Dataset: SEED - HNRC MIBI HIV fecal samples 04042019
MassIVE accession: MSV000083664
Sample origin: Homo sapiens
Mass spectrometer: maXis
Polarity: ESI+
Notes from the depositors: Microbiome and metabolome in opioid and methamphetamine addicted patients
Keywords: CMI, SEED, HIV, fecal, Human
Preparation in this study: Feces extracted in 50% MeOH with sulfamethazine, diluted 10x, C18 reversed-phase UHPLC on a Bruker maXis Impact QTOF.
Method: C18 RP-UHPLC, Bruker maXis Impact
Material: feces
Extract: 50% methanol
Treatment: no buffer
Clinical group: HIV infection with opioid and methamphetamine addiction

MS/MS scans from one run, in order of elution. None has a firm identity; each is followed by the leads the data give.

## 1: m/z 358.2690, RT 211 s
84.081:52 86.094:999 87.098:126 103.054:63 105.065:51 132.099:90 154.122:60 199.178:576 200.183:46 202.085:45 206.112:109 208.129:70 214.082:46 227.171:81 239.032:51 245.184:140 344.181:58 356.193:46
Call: Ion formula C18H36N3O4+; adduct and structure open. Some main peaks are unassigned, so the spectrum may be mixed.

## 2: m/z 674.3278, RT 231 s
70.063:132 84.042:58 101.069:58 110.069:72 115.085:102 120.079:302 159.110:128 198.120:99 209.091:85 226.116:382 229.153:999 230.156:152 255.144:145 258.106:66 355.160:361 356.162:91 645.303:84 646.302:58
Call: By mass alone: 115.085 C5H11N2O+, 101.069 C4H9N2O+, 70.063 C4H8N+.

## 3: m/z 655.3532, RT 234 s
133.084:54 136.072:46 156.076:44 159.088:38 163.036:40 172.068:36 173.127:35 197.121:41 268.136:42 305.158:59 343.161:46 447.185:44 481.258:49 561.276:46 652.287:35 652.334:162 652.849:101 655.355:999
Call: Ion formula probably C30H55O15+. This scan alone may not settle the call.

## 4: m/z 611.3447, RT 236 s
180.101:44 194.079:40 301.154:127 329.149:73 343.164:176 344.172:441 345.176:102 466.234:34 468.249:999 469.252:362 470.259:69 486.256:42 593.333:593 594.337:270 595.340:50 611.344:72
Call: Likely formula C33H46N4O7 ([M+H]+, ion C33H47N4O7+). This scan alone may not settle the call. Confidence 0.87.
Peaks:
180.101 C10H14NO2+
194.079 C10H12NO3+
344.172 C22H22N3O+
593.333 C33H45N4O6+ (loss of H2O)
611.344 C33H47N4O7+ (precursor)

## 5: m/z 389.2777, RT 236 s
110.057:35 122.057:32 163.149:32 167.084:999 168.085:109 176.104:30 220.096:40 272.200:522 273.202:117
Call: Ion formula probably C23H37N2O3+. This scan alone may not settle the call. Confidence 0.70.
Peaks:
167.084 C13H11+
220.096 C12H14NO3+
272.200 C18H26NO+
Structure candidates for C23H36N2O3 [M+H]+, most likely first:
10% o-Hydroxyfinasteride, CC(C)(CO)NC(=O)C1CCC2C3CCC4NC(=O)C=CC4(C)C3CCC12C
90% not listed

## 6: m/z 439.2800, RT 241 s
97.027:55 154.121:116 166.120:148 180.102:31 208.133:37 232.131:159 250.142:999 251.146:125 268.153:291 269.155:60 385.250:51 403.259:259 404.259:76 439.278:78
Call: Formula candidates: C23H39N2O6+, score 0.34. Losses from the precursor: 2 H2O to 403.259.

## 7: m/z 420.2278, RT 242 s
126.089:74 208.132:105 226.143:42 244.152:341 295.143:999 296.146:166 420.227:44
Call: Ion formula probably C25H30N3O3+. This scan alone may not settle the call. Confidence 0.76.
Peaks:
126.089 C7H12NO+
208.132 C12H18NO2+
226.143 C12H20NO3+
420.227 C25H30N3O3+ (precursor)

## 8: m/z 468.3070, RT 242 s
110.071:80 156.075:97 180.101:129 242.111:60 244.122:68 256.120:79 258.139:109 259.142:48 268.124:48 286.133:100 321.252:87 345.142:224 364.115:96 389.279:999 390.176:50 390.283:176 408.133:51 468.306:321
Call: Ion formula probably C24H42N3O6+. This scan alone may not settle the call. Confidence 0.72.
Peaks:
110.071 C5H8N3+
156.075 C6H10N3O2+
180.101 C10H14NO2+
242.111 C10H16N3O4+
268.124 C12H18N3O4+
321.252 C19H33N2O2+
389.279 C23H37N2O3+ (loss of CH5NO3)
468.306 C24H42N3O6+ (precursor)

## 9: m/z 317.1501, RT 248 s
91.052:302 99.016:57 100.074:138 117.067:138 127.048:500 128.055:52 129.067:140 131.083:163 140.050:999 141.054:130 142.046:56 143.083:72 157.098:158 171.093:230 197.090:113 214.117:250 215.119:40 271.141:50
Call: Losses from the precursor: C6H10O4 to 171.093. By mass alone: 99.016 C3H3N2O2+.

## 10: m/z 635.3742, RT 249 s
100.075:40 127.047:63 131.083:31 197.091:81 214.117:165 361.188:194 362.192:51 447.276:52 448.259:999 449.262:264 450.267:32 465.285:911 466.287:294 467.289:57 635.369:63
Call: [M+H]+ of C35H50N6O3S, probably CC(C)c1nc(CN(C)C(=O)NC(CCN2CCOCC2)C(=O)NC(CCC(N)Cc2ccccc2)Cc2ccccc2)cs1. Confidence 0.76.
Peaks:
197.091 C9H13N2O3+
214.117 C9H16N3O3+
635.369 C35H51N6O3S+ (precursor)
Structure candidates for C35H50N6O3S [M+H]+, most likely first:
76% CC(C)c1nc(CN(C)C(=O)NC(CCN2CCOCC2)C(=O)NC(CCC(N)Cc2ccccc2)Cc2ccccc2)cs1
24% not listed

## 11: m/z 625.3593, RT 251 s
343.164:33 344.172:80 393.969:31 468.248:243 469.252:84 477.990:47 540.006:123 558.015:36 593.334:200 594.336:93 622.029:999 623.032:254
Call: Ion formula C34H49N4O7+; adduct and structure open. This scan alone may not settle the call. Some main peaks are unassigned, so the spectrum may be mixed.

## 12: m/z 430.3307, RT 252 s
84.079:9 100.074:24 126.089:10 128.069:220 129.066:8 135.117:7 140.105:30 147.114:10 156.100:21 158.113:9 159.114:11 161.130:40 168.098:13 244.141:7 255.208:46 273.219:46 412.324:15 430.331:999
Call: Likely formula C27H43NO3 ([M+H]+, ion C27H44NO3+). Confidence 0.85.
Peaks:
100.074 C5H10NO+
126.089 C7H12NO+
128.069 C6H10NO2+
140.105 C8H14NO+
156.100 C8H14NO2+
159.114 C12H15+
161.130 C12H17+
255.208 C19H27+
273.219 C19H29O+
430.331 C27H44NO3+ (precursor)

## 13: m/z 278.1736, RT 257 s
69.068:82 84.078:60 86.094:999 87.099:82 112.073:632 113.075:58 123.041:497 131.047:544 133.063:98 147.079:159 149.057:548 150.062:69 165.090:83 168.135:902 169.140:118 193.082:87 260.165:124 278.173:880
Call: [M+H]+ of C16H23NO3, probably O=C(CCCCc1ccc(O)c(O)c1)N1CCCCC1. Likely class: Piperidines. Confidence 0.75.
Peaks:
69.068 C5H9+
86.094 C5H12N+ (*N1CCCCC1)
131.047 C9H7O+
133.063 C9H9O+
147.079 C10H11O+
149.057 C9H9O2+
165.090 C10H13O2+ (*CCCCc1ccc(O)c(O)c1)
193.082 C11H13O3+ (*C(=O)CCCCc1ccc(O)c(O)c1)
260.165 C16H22NO2+ (loss of H2O)
278.173 C16H24NO3+ (precursor)
Structure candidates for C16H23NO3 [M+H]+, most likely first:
75% O=C(CCCCc1ccc(O)c(O)c1)N1CCCCC1
25% not listed

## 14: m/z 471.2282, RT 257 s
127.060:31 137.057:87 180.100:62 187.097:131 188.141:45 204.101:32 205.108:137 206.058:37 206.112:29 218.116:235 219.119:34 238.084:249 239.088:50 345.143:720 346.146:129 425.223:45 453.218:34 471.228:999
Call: Ion formula probably C29H31N2O4+. Confidence 0.63.
Peaks:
137.057 C8H9O2+
180.100 C10H14NO2+
188.141 C13H18N+
204.101 C12H14NO2+
206.058 C14H8NO+
218.116 C13H16NO2+
238.084 C15H12NO2+
345.143 C23H21O3+
425.223 C28H29N2O2+ (loss of CH2O2)
453.218 C29H29N2O3+ (loss of H2O)
471.228 C29H31N2O4+ (precursor)

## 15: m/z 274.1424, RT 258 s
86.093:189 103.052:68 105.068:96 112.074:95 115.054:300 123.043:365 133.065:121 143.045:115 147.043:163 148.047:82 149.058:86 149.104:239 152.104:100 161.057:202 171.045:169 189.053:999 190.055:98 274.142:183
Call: [M+H]+ of C16H19NO3; best candidate, uncertain: O=C(C=CC=Cc1ccc(O)c(O)c1)N1CCCCC1. Confidence 0.64.
Peaks:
105.068 C8H9+
112.074 C6H10NO+
115.054 C9H7+
123.043 C7H7O2+
133.065 C9H9O+
147.043 C9H7O2+
149.058 C9H9O2+
152.104 C9H14NO+
161.057 C10H9O2+
189.053 C11H9O3+ (loss of C5H11N)
274.142 C16H20NO3+ (precursor)
Structure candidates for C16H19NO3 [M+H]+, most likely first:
64% O=C(C=CC=Cc1ccc(O)c(O)c1)N1CCCCC1
3% O=C(C=CC=Cc1cccc(O)c1O)N1CCCCC1 (in silico)
33% not listed

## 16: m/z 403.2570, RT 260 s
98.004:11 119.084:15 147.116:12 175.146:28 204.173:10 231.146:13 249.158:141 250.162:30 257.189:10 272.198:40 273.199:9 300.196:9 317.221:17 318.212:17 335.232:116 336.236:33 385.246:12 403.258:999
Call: [M+H]+ of C23H34N2O4, probably Mandelicacidbenzylester, CC(C)(NC(=O)C1CCC2C3CCC4NC(=O)C=CC4(C)C3CCC12C)C(=O)O. This scan alone may not settle the call. Confidence 0.72.
Peaks:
119.084 C9H11+
147.116 C11H15+
175.146 C13H19+
204.173 C14H22N+
231.146 C14H19N2O+
249.158 C14H21N2O2+
257.189 C18H25O+
272.198 C18H26NO+ (*C1CCC2C3CCC4NC(=O)C=CC4(C)C3CCC12C)
300.196 C19H26NO2+ (*C(=O)C1CCC2C3CCC4NC(=O)C=CC4(C)C3CCC12C)
317.221 C19H29N2O2+ (*NC(=O)C1CCC2C3CCC4NC(=O)C=CC4(C)C3CCC12C)
335.232 C19H31N2O3+ (loss of C4H4O)
385.246 C23H33N2O3+ (loss of H2O)
403.258 C23H35N2O4+ (precursor)
Structure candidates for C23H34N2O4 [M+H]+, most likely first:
72% Mandelicacidbenzylester, CC(C)(NC(=O)C1CCC2C3CCC4NC(=O)C=CC4(C)C3CCC12C)C(=O)O
28% not listed

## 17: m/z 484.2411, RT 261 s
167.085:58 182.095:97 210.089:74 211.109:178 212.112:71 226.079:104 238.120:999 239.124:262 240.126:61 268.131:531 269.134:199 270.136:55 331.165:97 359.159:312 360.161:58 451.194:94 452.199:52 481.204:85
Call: Ion formula C26H34N3O6+; adduct and structure open. This scan alone may not settle the call. Confidence 0.95.
Peaks:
167.085 C13H11+
182.095 C13H12N+
210.089 C14H12NO+
211.109 C15H15O+
226.079 C9H12N3O4+
238.120 C16H16NO+
268.131 C17H18NO2+

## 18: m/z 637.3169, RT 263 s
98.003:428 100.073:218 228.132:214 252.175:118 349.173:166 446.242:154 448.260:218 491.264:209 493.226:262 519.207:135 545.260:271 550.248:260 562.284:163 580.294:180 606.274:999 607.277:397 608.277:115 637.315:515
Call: [M+H]+ of C33H44N6O5S, probably CNC(=O)NC(CCN1CCOCC1)C(=O)NC(CCC(Cc1ccccc1)NC(=O)OCc1cncs1)Cc1ccccc1. Likely class: Carboxylic acids and derivatives. Confidence 0.79.
Peaks:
98.003 C4H4NS+ (*Cc1cncs1)
228.132 C10H18N3O3+ (*C(=O)C(CCN1CCOCC1)NC(=O)NC)
519.207 C28H31N4O4S+
550.248 C29H36N5O4S+ (loss of C4H9NO)
580.294 C31H42N5O4S+ (loss of C2H3NO)
606.274 C32H40N5O5S+ (loss of CH5N)
637.315 C33H45N6O5S+ (precursor)
Structure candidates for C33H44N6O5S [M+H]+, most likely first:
79% CNC(=O)NC(CCN1CCOCC1)C(=O)NC(CCC(Cc1ccccc1)NC(=O)OCc1cncs1)Cc1ccccc1
21% not listed

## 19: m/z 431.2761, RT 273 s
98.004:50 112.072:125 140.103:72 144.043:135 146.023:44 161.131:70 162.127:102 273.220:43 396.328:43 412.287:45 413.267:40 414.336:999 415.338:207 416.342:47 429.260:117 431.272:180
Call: Ion formula C24H40NaO5+; adduct and structure open. This scan alone may not settle the call. Some main peaks are unassigned, so the spectrum may be mixed.

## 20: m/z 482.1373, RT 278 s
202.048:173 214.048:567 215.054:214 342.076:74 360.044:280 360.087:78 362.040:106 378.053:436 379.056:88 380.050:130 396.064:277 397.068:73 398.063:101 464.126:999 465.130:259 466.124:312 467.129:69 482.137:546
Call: Formula candidates: C23H25NNaO9+, score 0.49; C18H29NO12P+, score 0.22; C20H24N3O11+, score 0.20. Losses from the precursor: H2O to 464.126.

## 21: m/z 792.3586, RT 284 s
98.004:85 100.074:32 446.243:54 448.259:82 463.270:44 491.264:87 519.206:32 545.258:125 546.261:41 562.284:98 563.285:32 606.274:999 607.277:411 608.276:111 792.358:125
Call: [M+H]+ of C40H53N7O6S2; best candidate, uncertain: CN(Cc1csc(C(C)(C)O)n1)C(=O)NC(CCN1CCOCC1)C(=O)NC(CCC(Cc1ccccc1)NC(=O)OCc1cncs1)Cc1ccccc1. Confidence 0.60.
Peaks:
98.004 C4H4NS+
792.358 C40H54N7O6S2+ (precursor)
Structure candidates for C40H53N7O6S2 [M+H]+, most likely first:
60% CN(Cc1csc(C(C)(C)O)n1)C(=O)NC(CCN1CCOCC1)C(=O)NC(CCC(Cc1ccccc1)NC(=O)OCc1cncs1)Cc1ccccc1
4% CC(CO)c1nc(CN(C)C(=O)NC(CCN2CCOCC2)C(=O)NC(CCC(Cc2ccccc2)NC(=O)OCc2cncs2)Cc2ccccc2)cs1 (in silico)
36% not listed

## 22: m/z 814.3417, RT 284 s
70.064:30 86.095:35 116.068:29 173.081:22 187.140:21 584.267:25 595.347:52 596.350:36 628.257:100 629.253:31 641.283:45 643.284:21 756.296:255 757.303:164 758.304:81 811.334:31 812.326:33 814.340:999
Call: Ion formula probably C40H53N7NaO6S2+. Confidence 0.74.
Peaks:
70.064 C4H8N+
86.095 C5H12N+
757.303 C39H50N4NaO6S2+ (loss of CH3N3)
814.340 C40H53N7NaO6S2+ (precursor)

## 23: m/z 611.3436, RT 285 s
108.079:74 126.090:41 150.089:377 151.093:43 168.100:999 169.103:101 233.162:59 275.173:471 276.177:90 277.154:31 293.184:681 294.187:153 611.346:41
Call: Ion formula probably C33H47N4O7+. Likely class: Tetrapyrroles and derivatives. Confidence 0.85.
Peaks:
108.079 C7H10N+
126.090 C7H12NO+
168.100 C9H14NO2+
233.162 C14H21N2O+
275.173 C16H23N2O2+
293.184 C16H25N2O3+
611.346 C33H47N4O7+ (precursor)

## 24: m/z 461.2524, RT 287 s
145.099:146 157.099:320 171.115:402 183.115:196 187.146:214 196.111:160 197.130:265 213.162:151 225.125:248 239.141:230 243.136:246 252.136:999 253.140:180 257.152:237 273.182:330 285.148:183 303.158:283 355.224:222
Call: Likely formula C26H36O7 ([M+H]+, ion C26H37O7+). Confidence 0.71.
Peaks:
145.099 C11H13+
157.099 C12H13+
171.115 C13H15+
183.115 C14H15+
187.146 C14H19+
197.130 C15H17+
213.162 C16H21+
225.125 C16H17O+
239.141 C17H19O+
243.136 C16H19O2+
257.152 C17H21O2+
273.182 C18H25O2+
285.148 C18H21O3+
303.158 C18H23O4+
355.224 C23H31O3+

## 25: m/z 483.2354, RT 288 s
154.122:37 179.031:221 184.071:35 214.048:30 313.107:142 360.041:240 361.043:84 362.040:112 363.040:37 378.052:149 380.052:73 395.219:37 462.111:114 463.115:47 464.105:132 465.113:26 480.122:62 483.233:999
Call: Ion formula probably C26H36NaO7+. This ion alone may not settle the call.
